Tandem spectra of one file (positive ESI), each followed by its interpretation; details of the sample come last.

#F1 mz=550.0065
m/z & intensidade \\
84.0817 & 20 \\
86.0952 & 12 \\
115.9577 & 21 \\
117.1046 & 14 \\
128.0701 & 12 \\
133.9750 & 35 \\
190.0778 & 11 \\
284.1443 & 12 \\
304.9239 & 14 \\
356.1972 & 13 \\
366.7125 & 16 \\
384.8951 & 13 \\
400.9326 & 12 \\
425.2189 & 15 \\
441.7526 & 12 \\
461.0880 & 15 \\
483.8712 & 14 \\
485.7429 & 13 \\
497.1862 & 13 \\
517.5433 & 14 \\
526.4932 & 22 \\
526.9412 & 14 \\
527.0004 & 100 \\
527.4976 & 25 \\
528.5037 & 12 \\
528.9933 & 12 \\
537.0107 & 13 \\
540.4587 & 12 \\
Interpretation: Not annotated. tR 2.2 min.

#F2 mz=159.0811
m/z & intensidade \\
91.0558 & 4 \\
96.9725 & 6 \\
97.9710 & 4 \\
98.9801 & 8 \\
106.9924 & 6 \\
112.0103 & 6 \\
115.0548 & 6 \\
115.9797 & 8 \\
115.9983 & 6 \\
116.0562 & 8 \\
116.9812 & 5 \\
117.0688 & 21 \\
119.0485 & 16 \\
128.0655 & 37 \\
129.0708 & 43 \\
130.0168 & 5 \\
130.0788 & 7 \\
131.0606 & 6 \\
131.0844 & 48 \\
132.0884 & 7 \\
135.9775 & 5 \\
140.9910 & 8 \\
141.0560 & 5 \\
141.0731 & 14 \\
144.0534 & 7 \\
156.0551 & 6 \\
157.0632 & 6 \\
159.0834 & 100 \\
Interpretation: Mass differences fit CH2O to 129.0708. tR 2.3 min.

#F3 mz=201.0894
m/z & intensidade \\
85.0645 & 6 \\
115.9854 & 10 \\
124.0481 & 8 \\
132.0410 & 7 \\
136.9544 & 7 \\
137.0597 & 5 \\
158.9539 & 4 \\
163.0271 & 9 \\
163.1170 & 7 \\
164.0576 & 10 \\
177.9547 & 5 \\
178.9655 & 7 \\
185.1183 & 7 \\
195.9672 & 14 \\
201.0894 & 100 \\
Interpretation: Ion formula probably C11H14NaO2+. This ion alone may not settle the call. tR 2.6 min.

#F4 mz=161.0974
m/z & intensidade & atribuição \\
92.0543 & 5 &  \\
115.0556 & 8 &  \\
115.9791 & 4 &  \\
123.0351 & 9 &  \\
128.0636 & 5 &  \\
129.0485 & 6 &  \\
129.0706 & 58 & C10H9+ (CH4O lost) \\
130.0750 & 7 &  \\
130.9468 & 5 &  \\
131.0845 & 30 & C10H11+ (CH2O lost) \\
131.1179 & 3 &  \\
133.0693 & 8 &  \\
133.9926 & 7 &  \\
134.9848 & 8 &  \\
143.1381 & 7 &  \\
151.0688 & 9 &  \\
155.0663 & 11 &  \\
161.0962 & 100 & C11H13O+ (precursor) \\
Interpretation: The ion is C11H13O+. This scan alone may not settle the call. (p = 0.92). tR 2.7 min.
Ranked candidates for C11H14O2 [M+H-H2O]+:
  4-methoxy-1,2,3,4-tetrahydronaphthalen-1-ol, COC1CCC(O)c2ccccc21 (8%)
  1-(methoxymethyl)-2,3-dihydroinden-1-ol, COCC1(O)CCc2ccccc21 (5%)
  none of these (87%)

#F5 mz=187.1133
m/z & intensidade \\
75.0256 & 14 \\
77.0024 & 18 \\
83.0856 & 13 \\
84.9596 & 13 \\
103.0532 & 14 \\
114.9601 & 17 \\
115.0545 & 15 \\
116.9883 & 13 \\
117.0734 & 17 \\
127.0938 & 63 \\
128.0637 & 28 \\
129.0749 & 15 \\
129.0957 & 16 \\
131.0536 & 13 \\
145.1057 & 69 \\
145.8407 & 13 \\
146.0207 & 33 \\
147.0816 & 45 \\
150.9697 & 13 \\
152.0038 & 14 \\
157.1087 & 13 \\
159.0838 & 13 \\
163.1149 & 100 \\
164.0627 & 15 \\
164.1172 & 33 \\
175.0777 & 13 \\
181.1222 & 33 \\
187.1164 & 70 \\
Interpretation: Unknown. tR 2.7 min.

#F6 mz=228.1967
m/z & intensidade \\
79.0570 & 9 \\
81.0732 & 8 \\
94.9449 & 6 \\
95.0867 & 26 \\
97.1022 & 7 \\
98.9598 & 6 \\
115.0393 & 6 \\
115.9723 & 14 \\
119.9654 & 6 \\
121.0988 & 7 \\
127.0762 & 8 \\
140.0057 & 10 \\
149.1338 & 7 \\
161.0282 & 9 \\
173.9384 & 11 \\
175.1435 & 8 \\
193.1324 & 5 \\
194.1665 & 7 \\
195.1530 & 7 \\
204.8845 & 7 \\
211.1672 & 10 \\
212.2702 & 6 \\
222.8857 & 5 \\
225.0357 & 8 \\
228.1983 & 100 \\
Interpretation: Unassigned. tR 3.0 min.

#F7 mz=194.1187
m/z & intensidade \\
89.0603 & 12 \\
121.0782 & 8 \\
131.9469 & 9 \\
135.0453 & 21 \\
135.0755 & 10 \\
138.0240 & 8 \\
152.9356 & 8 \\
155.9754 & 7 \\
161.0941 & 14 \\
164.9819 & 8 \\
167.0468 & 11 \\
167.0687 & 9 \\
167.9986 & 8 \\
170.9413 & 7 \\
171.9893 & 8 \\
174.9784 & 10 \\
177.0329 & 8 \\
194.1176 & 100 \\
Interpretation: Ion formula probably C11H16NO2+. This scan alone may not settle the call. tR 3.8 min.

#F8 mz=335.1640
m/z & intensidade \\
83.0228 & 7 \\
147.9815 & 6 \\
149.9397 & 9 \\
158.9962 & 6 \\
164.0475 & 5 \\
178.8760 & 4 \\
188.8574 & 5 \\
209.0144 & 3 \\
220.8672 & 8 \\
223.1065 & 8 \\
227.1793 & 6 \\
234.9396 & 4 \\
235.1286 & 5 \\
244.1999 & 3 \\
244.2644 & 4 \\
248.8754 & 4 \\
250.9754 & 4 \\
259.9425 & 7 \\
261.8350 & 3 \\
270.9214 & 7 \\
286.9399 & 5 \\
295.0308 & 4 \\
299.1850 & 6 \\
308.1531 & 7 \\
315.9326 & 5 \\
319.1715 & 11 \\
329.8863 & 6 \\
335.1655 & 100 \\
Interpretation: Mass differences fit HCN to 308.1531. tR 3.8 min.

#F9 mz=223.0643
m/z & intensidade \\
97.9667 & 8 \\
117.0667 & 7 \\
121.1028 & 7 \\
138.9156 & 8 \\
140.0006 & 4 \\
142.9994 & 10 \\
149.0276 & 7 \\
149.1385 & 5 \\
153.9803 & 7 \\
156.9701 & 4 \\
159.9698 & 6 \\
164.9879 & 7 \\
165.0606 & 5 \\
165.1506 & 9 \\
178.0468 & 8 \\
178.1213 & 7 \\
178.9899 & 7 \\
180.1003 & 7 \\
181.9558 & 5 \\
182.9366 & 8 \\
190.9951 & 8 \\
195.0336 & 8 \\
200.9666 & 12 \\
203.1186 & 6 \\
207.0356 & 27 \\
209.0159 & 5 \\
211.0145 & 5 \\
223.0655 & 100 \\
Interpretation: Mass differences fit C2H4 to 195.0336. tR 4.0 min.

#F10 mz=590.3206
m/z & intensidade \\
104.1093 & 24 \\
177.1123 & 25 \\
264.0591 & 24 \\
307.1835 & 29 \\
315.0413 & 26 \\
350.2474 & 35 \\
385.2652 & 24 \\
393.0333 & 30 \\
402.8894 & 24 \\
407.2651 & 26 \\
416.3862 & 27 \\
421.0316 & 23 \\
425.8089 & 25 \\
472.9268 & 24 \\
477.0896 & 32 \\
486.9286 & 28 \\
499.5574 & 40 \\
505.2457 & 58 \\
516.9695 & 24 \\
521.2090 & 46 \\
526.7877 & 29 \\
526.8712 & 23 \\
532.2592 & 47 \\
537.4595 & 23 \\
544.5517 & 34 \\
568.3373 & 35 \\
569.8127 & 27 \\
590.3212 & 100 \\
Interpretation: Ion formula probably C30H50NNaO7P+. This scan alone may not settle the call. Much of the strong signal is not assigned to this ion. tR 4.1 min.

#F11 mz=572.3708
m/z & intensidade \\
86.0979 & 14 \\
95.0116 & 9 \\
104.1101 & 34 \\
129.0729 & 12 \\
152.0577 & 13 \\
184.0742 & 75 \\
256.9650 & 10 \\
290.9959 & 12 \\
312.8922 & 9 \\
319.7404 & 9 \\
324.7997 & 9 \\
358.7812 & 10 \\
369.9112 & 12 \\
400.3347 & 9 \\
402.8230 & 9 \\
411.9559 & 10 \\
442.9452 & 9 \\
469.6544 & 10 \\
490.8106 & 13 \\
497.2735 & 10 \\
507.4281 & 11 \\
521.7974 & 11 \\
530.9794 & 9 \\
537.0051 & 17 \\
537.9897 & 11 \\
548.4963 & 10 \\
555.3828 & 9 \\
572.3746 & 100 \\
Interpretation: Ion formula probably C30H55NO7P+. tR 4.8 min.

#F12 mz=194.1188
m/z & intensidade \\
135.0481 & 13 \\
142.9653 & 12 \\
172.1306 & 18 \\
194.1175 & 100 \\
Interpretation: Ion formula probably C11H16NO2+. This scan alone may not settle the call. tR 8.0 min.

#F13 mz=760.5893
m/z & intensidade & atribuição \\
184.0754 & 100 & C12H10NO+ \\
185.0783 & 7 &  \\
188.1056 & 4 & C12H14NO+ \\
712.7044 & 4 &  \\
758.5646 & 5 &  \\
760.5819 & 31 & C42H83NO8P+ (precursor) \\
Interpretation: Likely the lipid PC 34:1 (C42H82NO8P, [M+H]+). (p = 0.75). tR 8.8 min.

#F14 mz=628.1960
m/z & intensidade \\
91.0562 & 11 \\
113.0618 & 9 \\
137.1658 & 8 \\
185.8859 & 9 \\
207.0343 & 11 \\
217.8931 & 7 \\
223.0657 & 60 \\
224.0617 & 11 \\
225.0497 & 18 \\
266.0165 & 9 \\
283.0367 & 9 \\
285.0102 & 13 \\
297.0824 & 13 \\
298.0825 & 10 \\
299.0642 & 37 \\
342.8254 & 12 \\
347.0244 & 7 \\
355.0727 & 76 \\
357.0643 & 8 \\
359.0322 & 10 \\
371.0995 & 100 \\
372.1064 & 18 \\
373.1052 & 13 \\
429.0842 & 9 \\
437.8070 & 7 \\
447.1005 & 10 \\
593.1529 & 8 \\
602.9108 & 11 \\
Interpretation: Likely siloxane background ion. This scan alone may not settle the call. (p = 0.93). tR 9.3 min.

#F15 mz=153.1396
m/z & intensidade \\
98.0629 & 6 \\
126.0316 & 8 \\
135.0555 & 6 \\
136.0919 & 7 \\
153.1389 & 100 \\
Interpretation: Ion formula probably C9H17N2+. This scan alone may not settle the call. tR 11.1 min.

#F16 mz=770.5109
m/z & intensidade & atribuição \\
120.0865 & 6 &  \\
120.9665 & 15 &  \\
132.0970 & 6 &  \\
135.9952 & 6 &  \\
164.0086 & 12 &  \\
201.1760 & 6 &  \\
203.1345 & 7 &  \\
237.2170 & 6 &  \\
279.2693 & 11 & C19H35O+ \\
283.2407 & 7 & C21H31+ \\
319.2168 & 6 &  \\
341.3157 & 6 &  \\
359.7898 & 6 &  \\
485.7173 & 6 &  \\
607.5027 & 10 &  \\
625.5197 & 53 & C41H69O4+ \\
626.5254 & 28 &  \\
627.5304 & 21 &  \\
630.4869 & 9 &  \\
647.5035 & 11 & C43H67O4+ \\
727.4724 & 27 & C43H68O7P+ (C2H5N lost) \\
728.4722 & 22 &  \\
729.4823 & 11 & C43H70O7P+ (C2H3N lost) \\
766.5439 & 17 &  \\
767.5436 & 29 &  \\
768.4856 & 7 &  \\
768.5255 & 9 &  \\
770.5086 & 100 & C45H73NO7P+ (precursor) \\
Interpretation: Tentatively the lipid PE O-40:10 (C45H72NO7P, [M+H]+). This scan alone may not settle the call. (p = 0.67). tR 11.3 min.

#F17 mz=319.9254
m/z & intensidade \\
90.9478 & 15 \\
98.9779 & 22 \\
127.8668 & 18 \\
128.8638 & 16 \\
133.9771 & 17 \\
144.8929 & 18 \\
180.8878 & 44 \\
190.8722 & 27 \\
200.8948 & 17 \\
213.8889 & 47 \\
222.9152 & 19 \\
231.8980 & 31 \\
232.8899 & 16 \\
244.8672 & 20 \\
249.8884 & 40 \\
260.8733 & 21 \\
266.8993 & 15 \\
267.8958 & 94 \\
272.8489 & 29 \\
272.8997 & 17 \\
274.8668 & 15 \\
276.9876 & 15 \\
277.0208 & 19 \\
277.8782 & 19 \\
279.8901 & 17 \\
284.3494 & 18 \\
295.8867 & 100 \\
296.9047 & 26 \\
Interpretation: Mass differences fit C3H6 to 277.8782, C2H7N to 274.8668. tR 15.0 min.

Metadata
Organism or sample type: Mus musculus
MS platform: maXis
Preparation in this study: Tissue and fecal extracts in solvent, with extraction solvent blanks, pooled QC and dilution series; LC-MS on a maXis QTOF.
Dataset: CalTech murine model autism study
Keywords: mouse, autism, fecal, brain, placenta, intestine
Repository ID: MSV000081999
